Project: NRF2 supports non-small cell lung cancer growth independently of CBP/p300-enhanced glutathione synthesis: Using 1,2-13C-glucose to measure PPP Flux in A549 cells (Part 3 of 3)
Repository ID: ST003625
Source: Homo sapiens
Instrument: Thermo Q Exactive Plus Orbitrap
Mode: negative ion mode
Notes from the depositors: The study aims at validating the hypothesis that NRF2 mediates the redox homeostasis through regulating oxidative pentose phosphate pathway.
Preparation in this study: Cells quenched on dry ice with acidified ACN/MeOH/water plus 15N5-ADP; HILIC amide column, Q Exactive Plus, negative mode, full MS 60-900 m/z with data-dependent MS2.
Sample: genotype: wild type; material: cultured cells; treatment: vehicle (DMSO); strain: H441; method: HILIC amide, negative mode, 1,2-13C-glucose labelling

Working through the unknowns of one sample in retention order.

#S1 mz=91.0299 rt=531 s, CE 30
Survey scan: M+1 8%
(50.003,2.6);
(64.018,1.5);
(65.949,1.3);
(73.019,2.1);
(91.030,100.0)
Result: Likely formula C5H4N2 ([M-H]-, ion C5H3N2-). This scan alone may not settle the call. Confidence 0.92.
Structure candidates for C5H4N2 [M-H]-, most likely first: Pyrrole-2-carbonitrile, N#Cc1ccc[nH]1 31% | 1H-pyrrole-3-carbonitrile, N#Cc1cc[nH]c1 5% | pent-2-enedinitrile, N#CC=CCC#N 3% | something else 61%
Fragment ions: m/z 91.030 C5H3N2- precursor | m/z 64.018 C4H2N- (loss of HCN) | m/z 50.003 C3N- (loss of C2H3N)

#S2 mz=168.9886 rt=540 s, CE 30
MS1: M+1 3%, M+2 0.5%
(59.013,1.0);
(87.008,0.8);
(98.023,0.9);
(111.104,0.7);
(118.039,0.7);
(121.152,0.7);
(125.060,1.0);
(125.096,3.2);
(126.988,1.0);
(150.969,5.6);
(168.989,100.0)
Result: Reads as inorganic or metal-containing ion. This scan alone may not settle the call. Confidence 0.78.

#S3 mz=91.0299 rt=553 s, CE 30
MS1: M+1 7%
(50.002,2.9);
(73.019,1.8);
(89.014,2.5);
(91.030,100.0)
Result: Tentative composition C5H3N2-. This scan alone may not settle the call.

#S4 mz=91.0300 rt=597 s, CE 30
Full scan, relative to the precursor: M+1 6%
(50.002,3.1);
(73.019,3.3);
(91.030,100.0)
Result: Ion formula C5H3N2-; adduct and structure open. This scan alone may not settle the call.

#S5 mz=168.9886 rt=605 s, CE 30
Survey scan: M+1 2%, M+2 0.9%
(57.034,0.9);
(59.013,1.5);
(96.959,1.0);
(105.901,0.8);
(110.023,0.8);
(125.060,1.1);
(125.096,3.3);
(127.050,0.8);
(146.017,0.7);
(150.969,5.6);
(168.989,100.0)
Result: Reads as inorganic or metal-containing ion. This scan alone may not settle the call. Confidence 0.78.

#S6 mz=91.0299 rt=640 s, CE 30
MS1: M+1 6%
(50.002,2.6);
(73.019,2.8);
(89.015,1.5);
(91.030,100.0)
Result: Tentative composition C5H3N2-. This scan alone may not settle the call.

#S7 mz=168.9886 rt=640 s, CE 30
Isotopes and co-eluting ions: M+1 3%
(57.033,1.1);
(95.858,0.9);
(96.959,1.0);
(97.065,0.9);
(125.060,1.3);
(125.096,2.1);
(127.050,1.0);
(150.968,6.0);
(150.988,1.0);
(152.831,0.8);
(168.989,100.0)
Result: Reads as inorganic or metal-containing ion. This scan alone may not settle the call. Confidence 0.78.

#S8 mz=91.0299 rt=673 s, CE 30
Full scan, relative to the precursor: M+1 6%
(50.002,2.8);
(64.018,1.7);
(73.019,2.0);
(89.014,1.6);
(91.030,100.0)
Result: Tentative composition C5H3N2-. Confidence 0.68.
Structure candidates for C5H4N2 [M-H]-, most likely first: Pyrrole-2-carbonitrile, N#Cc1ccc[nH]1 26% | pent-2-enedinitrile, N#CC=CCC#N 6% | 1H-pyrrole-3-carbonitrile, N#Cc1cc[nH]c1 5% | something else 63%
Fragment ions: m/z 91.030 C5H3N2- precursor | m/z 64.018 C4H2N- (loss of HCN) | m/z 50.002 C3N- (loss of C2H3N)

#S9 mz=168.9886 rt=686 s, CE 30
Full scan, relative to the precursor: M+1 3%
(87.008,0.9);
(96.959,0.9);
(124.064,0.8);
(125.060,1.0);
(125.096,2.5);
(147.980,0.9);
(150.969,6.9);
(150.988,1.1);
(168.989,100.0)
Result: Reads as inorganic or metal-containing ion. This scan alone may not settle the call. Confidence 0.78.

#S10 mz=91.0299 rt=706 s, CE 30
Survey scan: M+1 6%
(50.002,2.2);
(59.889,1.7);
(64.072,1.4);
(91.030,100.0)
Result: Tentative composition C5H3N2-. This scan alone may not settle the call.

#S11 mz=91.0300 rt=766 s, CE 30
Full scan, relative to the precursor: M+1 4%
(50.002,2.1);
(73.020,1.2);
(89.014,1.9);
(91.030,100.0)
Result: Tentative composition C5H3N2-. This scan alone may not settle the call.

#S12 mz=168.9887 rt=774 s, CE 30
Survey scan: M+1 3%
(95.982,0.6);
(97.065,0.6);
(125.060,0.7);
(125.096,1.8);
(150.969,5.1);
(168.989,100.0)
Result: Reads as inorganic or metal-containing ion. Confidence 0.80.
